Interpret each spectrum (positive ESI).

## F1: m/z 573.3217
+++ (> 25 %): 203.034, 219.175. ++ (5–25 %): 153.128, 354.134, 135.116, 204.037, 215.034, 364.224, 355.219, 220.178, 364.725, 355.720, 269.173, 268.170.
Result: Ion formula probably C36H45O6+. tR 6.8 min.
Peak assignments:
- m/z 135.116 C10H15+
- m/z 153.128 C10H17O+
- m/z 203.034 C11H7O4+
- m/z 215.034 C12H7O4+
- m/z 219.175 C15H23O+
- m/z 364.224 C21H32O5+•

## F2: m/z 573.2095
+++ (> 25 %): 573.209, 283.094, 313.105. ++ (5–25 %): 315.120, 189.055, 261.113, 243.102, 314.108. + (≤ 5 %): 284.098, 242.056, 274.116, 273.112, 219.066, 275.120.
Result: Ion formula probably C31H34NaO9+. This ion alone may not settle the call. tR 7.1 min.
Peak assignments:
- m/z 189.055 C11H9O3+
- m/z 219.066 C12H11O4+
- m/z 242.056 C12H11NaO4+•
- m/z 243.102 C15H15O3+
- m/z 273.112 C16H17O4+
- m/z 283.094 C15H16NaO4+
- m/z 313.105 C16H18NaO5+
- m/z 315.120 C16H20NaO5+
- m/z 573.209 precursor

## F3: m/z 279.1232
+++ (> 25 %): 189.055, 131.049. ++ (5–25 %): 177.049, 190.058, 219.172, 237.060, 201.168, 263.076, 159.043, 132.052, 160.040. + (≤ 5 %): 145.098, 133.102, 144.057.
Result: Ion formula probably C15H19O5+. This ion alone may not settle the call. tR 7.2 min.
Peak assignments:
- m/z 131.049 C9H7O+
- m/z 133.102 C10H13+
- m/z 159.043 C10H7O2+
- m/z 189.055 C11H9O3+ (loss of C4H10O2)

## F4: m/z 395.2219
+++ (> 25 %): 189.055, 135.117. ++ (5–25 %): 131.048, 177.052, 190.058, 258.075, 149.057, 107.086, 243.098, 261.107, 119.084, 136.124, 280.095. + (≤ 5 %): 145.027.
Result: Ion formula probably C25H31O4+. tR 7.3 min.
Peak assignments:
- m/z 107.086 C8H11+
- m/z 135.117 C10H15+
- m/z 189.055 C11H9O3+

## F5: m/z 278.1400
+++ (> 25 %): 189.055, 131.050. ++ (5–25 %): 190.057, 159.044, 243.101, 132.053, 201.053. + (≤ 5 %): 173.062, 103.055, 187.039, 175.036, 161.059, 177.052, 149.022.
Result: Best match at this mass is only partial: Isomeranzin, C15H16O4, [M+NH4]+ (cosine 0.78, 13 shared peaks). Formula candidates: C15H20NO4+ (score 0.29, explains 45%). tR 7.6 min.

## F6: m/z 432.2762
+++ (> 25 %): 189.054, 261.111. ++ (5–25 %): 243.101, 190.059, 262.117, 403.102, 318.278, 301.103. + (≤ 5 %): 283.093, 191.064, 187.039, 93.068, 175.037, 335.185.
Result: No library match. Formula candidates: C25H38NO5+ (score 0.28, explains 55%). tR 7.7 min.

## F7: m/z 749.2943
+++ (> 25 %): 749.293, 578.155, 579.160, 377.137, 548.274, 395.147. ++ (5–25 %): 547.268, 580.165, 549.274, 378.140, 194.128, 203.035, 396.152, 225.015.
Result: [M+Na]+ of C42H46O11; a weak lead is CC(=CCOc1c2c(cc3occc13)OC1(C=C2)OC(CCC(C)=CCOc2c3ccoc3cc3oc(=O)ccc23)C(C)(C)O1)CCC(O)C(C)(C)O or something close to it. Likely class: Coumarins and derivatives. tR 8.0 min.
Ranked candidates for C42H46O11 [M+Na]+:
- CC(=CCOc1c2c(cc3occc13)OC1(C=C2)OC(CCC(C)=CCOc2c3ccoc3cc3oc(=O)ccc23)C(C)(C)O1)CCC(O)C(C)(C)O, p=37%
- Paradisin A, CC(=CCOc1c2ccoc2cc2oc(=O)ccc12)CCC(OC(C)(C)C(O)CCC(C)=CCOc1c2ccoc2cc2oc(=O)ccc12)C(C)(C)O, p=19%
- CC(=CCOc1c2c(cc3ccoc13)OC1(C=C2)OC(CCC(C)=CCOc2c3ccoc3cc3oc(=O)ccc23)C(C)(C)O1)CCC(O)C(C)(C)O, p=4%
- not listed, p=40%
Peak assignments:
- m/z 203.035 C11H7O4+
- m/z 225.015 C11H6NaO4+
- m/z 578.155 C32H27NaO9+•
- m/z 749.293 precursor

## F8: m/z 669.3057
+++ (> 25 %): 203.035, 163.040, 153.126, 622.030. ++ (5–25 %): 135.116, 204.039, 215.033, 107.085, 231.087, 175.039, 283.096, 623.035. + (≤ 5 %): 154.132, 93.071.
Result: Ion formula probably C40H45O9+. This ion alone may not settle the call. tR 8.7 min.

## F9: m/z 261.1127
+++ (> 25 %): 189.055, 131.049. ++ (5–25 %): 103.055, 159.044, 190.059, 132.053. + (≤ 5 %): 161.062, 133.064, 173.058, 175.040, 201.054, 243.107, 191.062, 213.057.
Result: [M+H]+ of C15H16O4; a weak lead is Isomeranzin, COc1ccc2ccc(=O)oc2c1CC(=O)C(C)C or something close to it. Likely class: Coumarins and derivatives. tR 8.7 min.
Ranked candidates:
- Meranzin, COc1ccc2ccc(=O)oc2c1CC(O)C(C)(C)O as [M+H-H2O]+, p=13%
- Isomeranzin, COc1ccc2ccc(=O)oc2c1CC(=O)C(C)C as [M+H]+, p=9%
- Meranzin, COc1ccc2ccc(=O)oc2c1CC1OC1(C)C as [M+H]+, p=8%
- not listed, p=70%
Peak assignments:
- m/z 103.055 C8H7+
- m/z 131.049 C9H7O+
- m/z 159.044 C10H7O2+
- m/z 189.055 C11H9O3+ (loss of C4H8O)

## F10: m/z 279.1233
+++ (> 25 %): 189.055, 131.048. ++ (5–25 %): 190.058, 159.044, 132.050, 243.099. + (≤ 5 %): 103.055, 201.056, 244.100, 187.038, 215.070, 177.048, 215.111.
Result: Ion formula probably C15H19O5+. The call may need more than this one scan. tR 9.0 min.
Ranked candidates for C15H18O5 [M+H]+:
- Meranzin, COc1ccc2ccc(=O)oc2c1CC(O)C(C)(C)O, p=54%
- not listed, p=46%
Peak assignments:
- m/z 103.055 C8H7+
- m/z 159.044 C10H7O2+
- m/z 189.055 C11H9O3+ (loss of C4H10O2)

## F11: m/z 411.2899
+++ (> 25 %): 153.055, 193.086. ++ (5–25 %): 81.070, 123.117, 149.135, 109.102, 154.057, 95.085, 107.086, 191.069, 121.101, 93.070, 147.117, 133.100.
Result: Ion formula probably C27H39O3+. tR 9.4 min.
Peak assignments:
- m/z 81.070 C6H9+
- m/z 93.070 C7H9+
- m/z 95.085 C7H11+
- m/z 107.086 C8H11+
- m/z 109.102 C8H13+
- m/z 121.101 C9H13+
- m/z 123.117 C9H15+
- m/z 147.117 C11H15+
- m/z 153.055 C8H9O3+
- m/z 193.086 C11H13O3+

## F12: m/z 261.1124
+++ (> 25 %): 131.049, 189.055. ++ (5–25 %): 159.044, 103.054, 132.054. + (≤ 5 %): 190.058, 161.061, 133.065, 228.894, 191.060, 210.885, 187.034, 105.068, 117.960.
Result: [M+H]+ of C15H16O4; a weak lead is Isomeranzin, COc1ccc2ccc(=O)oc2c1CC(=O)C(C)C or something close to it. Likely class: Coumarins and derivatives. tR 10.9 min.
Ranked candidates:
- Meranzin, COc1ccc2ccc(=O)oc2c1CC(O)C(C)(C)O as [M+H-H2O]+, p=13%
- Isomeranzin, COc1ccc2ccc(=O)oc2c1CC(=O)C(C)C as [M+H]+, p=9%
- Meranzin, COc1ccc2ccc(=O)oc2c1CC1OC1(C)C as [M+H]+, p=8%
- not listed, p=70%
Peak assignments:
- m/z 103.054 C8H7+
- m/z 131.049 C9H7O+
- m/z 159.044 C10H7O2+
- m/z 189.055 C11H9O3+ (loss of C4H8O)

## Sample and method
Source given for the study: food metagenome
MS platform: maXis
Extract: ethanol
Method: dilution 1x
Study: GFOP - Food - Plate16 fruit/veg
Keywords: Global FoodOmics, GFOP, food, fruit, vegetable, metabolome
